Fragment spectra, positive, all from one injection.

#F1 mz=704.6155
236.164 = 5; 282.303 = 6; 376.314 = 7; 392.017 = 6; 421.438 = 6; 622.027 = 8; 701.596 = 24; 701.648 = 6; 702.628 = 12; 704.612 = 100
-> Best ion formula, uncertain: C42H83NNaO5+. This ion alone may not settle the call. Eluted at 11.8 min.

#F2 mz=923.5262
551.212 = 21 "C31H32N2NaO6+"; 569.220 = 12; 601.240 = 16; 627.214 = 17 "C36H32N2NaO7+"; 628.252 = 8; 645.233 = 100; 646.240 = 48; 647.252 = 12; 683.280 = 8 "C39H40N4NaO6+"; 923.526 = 36 "precursor"
-> Likely formula C55H72N4O7 ([M+Na]+, ion C55H72N4NaO7+). Class: Tetrapyrroles and derivatives. This ion alone may not settle the call. Confidence 0.72. Eluted at 11.2 min.

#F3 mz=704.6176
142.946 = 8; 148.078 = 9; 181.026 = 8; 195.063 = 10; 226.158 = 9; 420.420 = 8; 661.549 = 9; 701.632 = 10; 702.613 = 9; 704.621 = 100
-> Best ion formula, uncertain: C42H83NNaO5+. This ion alone may not settle the call. Eluted at 11.8 min.

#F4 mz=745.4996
109.122 = 5; 195.005 = 100; 197.011 = 6; 475.244 = 5 "C21H41NaO8P+"; 549.526 = 5; 551.505 = 7; 573.491 = 11 "C37H65O4+"; 600.506 = 14; 601.504 = 6; 745.510 = 29
-> Best ion formula, uncertain: C38H75NaO10P+. Eluted at 12.1 min.

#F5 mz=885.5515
547.235 = 34 "C33H31N4O4+"; 548.236 = 12; 579.268 = 5; 580.253 = 6; 606.250 = 12; 606.950 = 3; 607.255 = 100 "C35H35N4O6+"; 608.259 = 25; 609.254 = 6; 857.544 = 5
-> Likely formula C55H72N4O6 ([M+H]+, ion C55H73N4O6+). Confidence 0.86. Eluted at 11.8 min.
Ranked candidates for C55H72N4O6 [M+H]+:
C=CC1=C(C)C2=NC1=CC1=NC(=C(CC)C1=CO)C=c1[nH]c3c(c1C)C(=O)C(C(=O)OC)C=3C1=NC(=C2)C(C)C1CCC(=O)OCC=C(C)CCCC(C)CCCC(C)CCCC(C)C, p=30%
C=CC1=C(C)C2=NC1=CC1=NC(=CC3=NC4=C(C5=NC(=C2)C(C)C5CCC(=O)OCC=C(C)CCCC(C)CCCC(C)CCCC(C)C)C(O)(C(=O)OC)C(=O)C4=C3C)C(CC)=C1C, p=7%
C=CC1=C2C=C3N=C(C=c4[nH]c5c(c4C)C(=O)C(C(=O)OC)C=5C4=NC(=CC(=N2)C1=CO)C(C)C4CCC(=O)OCC=C(C)CCCC(C)CCCC(C)CCCC(C)C)C(CC)=C3C, p=4%
other, p=59%

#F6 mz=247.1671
116.056 = 11; 124.088 = 100 "C6H10N3+"; 125.089 = 9; 144.079 = 10; 148.090 = 26; 165.116 = 14; 166.126 = 13; 187.123 = 10; 189.118 = 10; 204.154 = 10
-> Composition C12H19N6+; not identified further. This scan alone may not settle the call. Confidence 0.96. Eluted at 12.3 min.

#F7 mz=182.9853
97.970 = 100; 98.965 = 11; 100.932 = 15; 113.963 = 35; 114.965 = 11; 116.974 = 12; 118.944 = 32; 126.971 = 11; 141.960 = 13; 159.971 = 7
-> Reads as inorganic or metal-containing ion. Confidence 0.80. Eluted at 12.6 min.

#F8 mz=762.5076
164.010 = 55; 195.006 = 100; 196.008 = 18; 266.952 = 8; 599.498 = 14; 621.493 = 27; 622.493 = 21; 719.466 = 16 "C39H69NaO8P+"; 760.513 = 16; 762.504 = 39 "precursor"
-> Likely the lipid PE 36:4 (C41H74NO8P, [M+Na]+). This ion alone may not settle the call. Confidence 0.73. Eluted at 12.2 min.

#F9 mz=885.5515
346.319 = 4; 547.228 = 25; 548.236 = 6; 606.265 = 20; 607.255 = 100 "C35H35N4O6+"; 608.261 = 34; 609.259 = 9; 857.554 = 7 "C54H73N4O5+"; 858.555 = 4; 858.597 = 4
-> Likely formula C55H72N4O6 ([M+H]+, ion C55H73N4O6+). Class: Tetrapyrroles and derivatives. Confidence 0.83. Eluted at 11.7 min.
Ranked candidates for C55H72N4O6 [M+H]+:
C=CC1=C(C)C2=NC1=CC1=NC(=C(CC)C1=CO)C=c1[nH]c3c(c1C)C(=O)C(C(=O)OC)C=3C1=NC(=C2)C(C)C1CCC(=O)OCC=C(C)CCCC(C)CCCC(C)CCCC(C)C, p=30%
C=CC1=C(C)C2=NC1=CC1=NC(=CC3=NC4=C(C5=NC(=C2)C(C)C5CCC(=O)OCC=C(C)CCCC(C)CCCC(C)CCCC(C)C)C(O)(C(=O)OC)C(=O)C4=C3C)C(CC)=C1C, p=7%
C=CC1=C2C=C3N=C(C=c4[nH]c5c(c4C)C(=O)C(C(=O)OC)C=5C4=NC(=CC(=N2)C1=CO)C(C)C4CCC(=O)OCC=C(C)CCCC(C)CCCC(C)CCCC(C)C)C(CC)=C3C, p=4%
other, p=59%

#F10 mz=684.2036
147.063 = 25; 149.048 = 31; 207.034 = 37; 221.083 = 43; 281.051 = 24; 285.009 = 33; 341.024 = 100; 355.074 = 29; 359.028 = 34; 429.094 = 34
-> Reads as siloxane background ion. Confidence 0.95. Eluted at 10.8 min.

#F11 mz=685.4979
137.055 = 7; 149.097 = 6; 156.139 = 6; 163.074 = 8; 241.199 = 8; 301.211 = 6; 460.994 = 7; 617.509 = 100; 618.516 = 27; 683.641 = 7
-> By mass alone: 156.139 C9H18NO+, 149.097 C10H13O+. Eluted at 11.2 min.

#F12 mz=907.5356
553.221 = 100; 554.224 = 33; 555.230 = 9; 556.232 = 2; 597.210 = 3; 598.208 = 2; 629.236 = 27; 630.238 = 12; 631.248 = 5 "C35H36N4NaO6+"; 907.531 = 19 "precursor"
-> Best ion formula, uncertain: C55H72N4NaO6+. Confidence 0.51. Eluted at 11.4 min.
Ranked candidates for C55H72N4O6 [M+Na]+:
Pheophytin-b, C=Cc1c(C)c2cc3nc(c4c5[nH]c(cc6nc(cc1[nH]2)C(C=O)=C6CC)c(C)c5C(=O)C4C(=O)OC)C(CCC(=O)OCC=C(C)CCCC(C)CCCC(C)CCCC(C)C)C3C, p=13%
other, p=87%

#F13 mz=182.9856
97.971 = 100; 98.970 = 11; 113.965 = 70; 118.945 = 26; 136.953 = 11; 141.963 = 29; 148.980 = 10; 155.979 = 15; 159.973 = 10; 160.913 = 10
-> Reads as inorganic or metal-containing ion. Confidence 0.80. Eluted at 12.8 min.

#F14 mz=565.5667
281.294 = 11 "C18H37N2+"; 282.281 = 100 "C18H36NO+"; 283.279 = 27; 284.286 = 7; 299.308 = 14 "C18H39N2O+"; 309.323 = 16; 310.310 = 97 "C20H40NO+"; 311.328 = 7 "C21H43O+"; 399.798 = 8; 563.326 = 7
-> [M+H]+ of C36H72N2O2; a weak lead is N-[2-(hexadecanoylamino)ethyl]octadecanamide, CCCCCCCCCCCCCCCCCC(=O)NCCNC(=O)CCCCCCCCCCCCCCC or something close to it. This scan alone may not settle the call. Confidence 0.69. Eluted at 11.5 min.
Ranked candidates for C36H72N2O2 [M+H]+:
N-[2-(hexadecanoylamino)ethyl]octadecanamide, CCCCCCCCCCCCCCCCCC(=O)NCCNC(=O)CCCCCCCCCCCCCCC, p=69%
other, p=31%

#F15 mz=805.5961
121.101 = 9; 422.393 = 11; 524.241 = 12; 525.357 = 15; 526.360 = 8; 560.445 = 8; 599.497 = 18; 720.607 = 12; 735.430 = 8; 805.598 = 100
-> By mass alone: 121.101 C9H13+. Eluted at 11.0 min.

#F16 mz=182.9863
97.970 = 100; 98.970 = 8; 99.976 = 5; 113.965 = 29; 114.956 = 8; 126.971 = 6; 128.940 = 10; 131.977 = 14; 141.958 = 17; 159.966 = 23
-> Reads as inorganic or metal-containing ion. Confidence 0.80. Eluted at 12.8 min.

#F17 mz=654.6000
109.101 = 21 "C8H13+"; 245.223 = 23; 250.258 = 24; 262.252 = 50 "C18H32N+"; 263.250 = 50; 280.263 = 100 "C18H34NO+"; 298.275 = 80 "C18H36NO2+"; 618.585 = 28 "C40H76NO3+"; 636.594 = 67 "C40H78NO4+"; 637.600 = 35
-> A weak lead: Cer 40:1;O4, C40H79NO5, [M+H]+. Confidence 0.58. Eluted at 10.8 min.

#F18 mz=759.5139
120.964 = 16; 164.008 = 26; 195.004 = 100; 225.224 = 10; 565.523 = 28 "C36H69O4+"; 566.523 = 18; 587.509 = 10; 599.504 = 23; 621.478 = 19; 622.492 = 19
-> Likely formula C39H77O10P ([M+Na]+, ion C39H77NaO10P+). Confidence 0.75. Eluted at 12.2 min.

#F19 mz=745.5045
109.101 = 13 "C8H13+"; 176.995 = 15; 195.004 = 100; 196.006 = 17; 540.311 = 12; 551.494 = 13; 610.989 = 16; 675.606 = 12; 741.584 = 14; 743.524 = 14
-> Best ion formula, uncertain: C38H75NaO10P+. Eluted at 12.0 min.

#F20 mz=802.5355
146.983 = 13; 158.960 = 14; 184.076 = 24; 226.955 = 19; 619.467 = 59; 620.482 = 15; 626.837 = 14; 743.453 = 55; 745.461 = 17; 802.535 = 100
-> Best ion formula, uncertain: C44H78NNaO8P+. This scan alone may not settle the call. Eluted at 12.3 min.

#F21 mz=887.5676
377.162 = 20; 531.244 = 42; 548.233 = 30; 549.244 = 20; 591.263 = 31 "C35H35N4O5+"; 607.255 = 25 "C35H35N4O6+"; 608.262 = 38; 609.275 = 100 "C35H37N4O6+"; 610.268 = 64; 887.564 = 71 "precursor"
-> Best ion formula, uncertain: C55H75N4O6+. Confidence 0.60. Eluted at 11.7 min.
Ranked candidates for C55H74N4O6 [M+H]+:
Bacteriochlorophyll B, CC=C1c2cc3[nH]c4c(c3C)C(=O)C(C(=O)OC)c4c3nc(cc4[nH]c(cc(n2)C1C)c(C(C)=O)c4C)C(C)C3CCC(=O)OCC=C(C)CCCC(C)CCCC(C)CCCC(C)C, p=18%
C=Cc1c2[nH]c(c1C)C=C1NC(=C3c4[nH]c(c(C)c4C(=O)C3C(=O)OC)C=c3[nH]c(c(C=O)c3CC)=C2)C(CCC(=O)OCC=C(C)CCCC(C)CCCC(C)CCCC(C)C)C1C, p=5%
C=Cc1c(=CO)c2cc3nc(c4c5nc(cc6[nH]c(cc1[nH]2)c(C)c6CC)=C(C)C5=C(O)C4C(=O)OC)C(CCC(=O)OCC=C(C)CCCC(C)CCCC(C)CCCC(C)C)C3C, p=4%
other, p=73%

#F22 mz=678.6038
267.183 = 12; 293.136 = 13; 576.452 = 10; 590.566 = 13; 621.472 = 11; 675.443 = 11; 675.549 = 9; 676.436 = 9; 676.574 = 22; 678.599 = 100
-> Best ion formula, uncertain: C40H81NNaO5+. This ion alone may not settle the call. Eluted at 11.4 min.

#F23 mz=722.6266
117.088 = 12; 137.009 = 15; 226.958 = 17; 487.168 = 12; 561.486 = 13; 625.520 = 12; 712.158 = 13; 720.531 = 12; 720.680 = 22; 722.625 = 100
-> Best ion formula, uncertain: C42H85NNaO6+. This ion alone may not settle the call. Eluted at 11.6 min.

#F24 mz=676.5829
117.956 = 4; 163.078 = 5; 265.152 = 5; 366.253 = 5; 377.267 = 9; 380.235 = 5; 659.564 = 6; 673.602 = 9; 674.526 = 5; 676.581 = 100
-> Best ion formula, uncertain: C40H79NNaO5+. This ion alone may not settle the call. Eluted at 10.8 min.

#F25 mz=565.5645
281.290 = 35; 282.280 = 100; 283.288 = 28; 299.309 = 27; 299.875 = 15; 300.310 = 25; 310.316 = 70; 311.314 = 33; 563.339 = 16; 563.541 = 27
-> Composition C36H73N2O2+; not identified further. This scan alone may not settle the call. Much of the strong signal is not assigned to this ion. Eluted at 11.5 min.

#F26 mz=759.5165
99.101 = 4; 164.008 = 27; 195.002 = 100 "C3H9NaO6P+"; 565.516 = 8; 566.529 = 7; 599.502 = 4; 621.484 = 13 "C34H70O7P+"; 622.485 = 8; 704.626 = 5; 719.440 = 7
-> Best ion formula, uncertain: C39H77NaO10P+. Eluted at 12.2 min.

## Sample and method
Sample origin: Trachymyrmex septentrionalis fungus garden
Acquired on: maXis
Study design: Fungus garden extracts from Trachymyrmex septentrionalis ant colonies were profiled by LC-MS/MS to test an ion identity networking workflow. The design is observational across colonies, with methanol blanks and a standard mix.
Material: fungus garden
Latitude and longitude as deposited: 35.88 N, 78.76 W
Extract: dichloromethane-methanol 2:1
Method: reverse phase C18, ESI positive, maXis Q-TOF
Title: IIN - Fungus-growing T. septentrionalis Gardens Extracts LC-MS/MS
Keywords: Trachymyrmex septentrionalis, Fungus-growing ants
